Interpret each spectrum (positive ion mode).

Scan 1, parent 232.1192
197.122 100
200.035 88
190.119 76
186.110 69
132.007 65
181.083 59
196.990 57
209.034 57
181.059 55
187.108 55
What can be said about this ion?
Unknown. It comes off at 50 s.

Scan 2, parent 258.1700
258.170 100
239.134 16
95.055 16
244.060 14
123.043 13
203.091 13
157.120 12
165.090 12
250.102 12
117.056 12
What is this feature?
Not annotated. It comes off at 176 s.

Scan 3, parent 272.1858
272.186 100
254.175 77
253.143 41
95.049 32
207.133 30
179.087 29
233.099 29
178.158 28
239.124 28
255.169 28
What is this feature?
Mass differences fit H2O to 254.175. Fragments: 254.175 C14H24NO3+, 95.049 C6H7O+. Best ion formula, uncertain: C14H26NO4+. Some main peaks are unassigned, so the spectrum may be mixed. It comes off at 220 s.

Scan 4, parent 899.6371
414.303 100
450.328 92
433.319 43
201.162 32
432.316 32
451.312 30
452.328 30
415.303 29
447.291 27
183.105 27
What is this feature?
Ion formula C52H87N2O10+; adduct and structure open. A better scan would help confirm this. It comes off at 286 s.
Structure candidates for C26H43NO5 [2M+H]+, most likely first: 30% Glycoursodeoxycholic acid, CC(CCC(=O)NCC(=O)O)C1CCC2C3C(O)CC4CC(O)CCC4(C)C3CCC12C; 5% glycodeoxycholic acid, CC(CCC(=O)NCC(=O)O)C1CCC2C3CCC4CC(O)CCC4(C)C3CC(O)C12C; 5% Glycohyodeoxycholic acid, CC(CCC(=O)NCC(=O)O)C1CCC2C3CC(O)C4CC(O)CCC4(C)C3CCC12C; 60% something else

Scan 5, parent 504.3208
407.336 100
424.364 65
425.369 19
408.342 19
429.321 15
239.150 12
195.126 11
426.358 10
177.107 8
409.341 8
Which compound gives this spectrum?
Fragment formulas: 407.336 C22H47O6+, 239.150 C10H23O6+. Tentatively C12-alkyl-5-ethoxy-sulfate, CCCCCCCCCCCCOCCOCCOCCOCCOCCOS(=O)(=O)O or a related isomer (C22H46O9S, [M+NH4]+). It comes off at 357 s.
Structure candidates for C22H46O9S [M+NH4]+, most likely first: 58% C12-alkyl-5-ethoxy-sulfate, CCCCCCCCCCCCOCCOCCOCCOCCOCCOS(=O)(=O)O; 42% something else

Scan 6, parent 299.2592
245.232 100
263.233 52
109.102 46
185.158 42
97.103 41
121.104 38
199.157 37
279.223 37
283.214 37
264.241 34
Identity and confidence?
Best ion formula, uncertain: C18H35O3+. It comes off at 371 s.

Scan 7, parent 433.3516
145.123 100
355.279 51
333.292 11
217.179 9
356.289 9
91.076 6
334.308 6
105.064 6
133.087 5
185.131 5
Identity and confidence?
Best ion formula, uncertain: C24H49O6+. It comes off at 380 s.

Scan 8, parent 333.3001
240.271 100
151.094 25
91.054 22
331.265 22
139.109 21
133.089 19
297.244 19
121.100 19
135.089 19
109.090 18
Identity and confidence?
Unknown. It comes off at 381 s.

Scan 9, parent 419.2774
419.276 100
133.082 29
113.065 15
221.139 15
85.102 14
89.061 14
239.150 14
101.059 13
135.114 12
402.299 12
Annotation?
Best ion formula, uncertain: C20H39N2O7+. Another ion of the same compound would help confirm this. It comes off at 389 s.

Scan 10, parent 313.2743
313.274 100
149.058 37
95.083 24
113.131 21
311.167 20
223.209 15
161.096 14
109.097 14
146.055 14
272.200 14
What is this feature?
Best ion formula, uncertain: C19H37O3+. It comes off at 427 s.

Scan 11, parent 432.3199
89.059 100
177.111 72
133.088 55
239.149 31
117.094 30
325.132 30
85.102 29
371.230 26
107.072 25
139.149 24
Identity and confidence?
By mass alone: 139.149 C10H19+, 89.059 C4H9O2+, 85.102 C6H13+. Commonly read as 89.059 (polyethylene glycol unit), though other structures fit. It comes off at 450 s.

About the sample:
Organism or sample type: Homo sapiens
Instrument: maXis
Clinical group: healthy
Time: Week 11
Method: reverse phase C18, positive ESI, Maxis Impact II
Material: skin swab, armpit
Project: Lululemon clothes study
Repository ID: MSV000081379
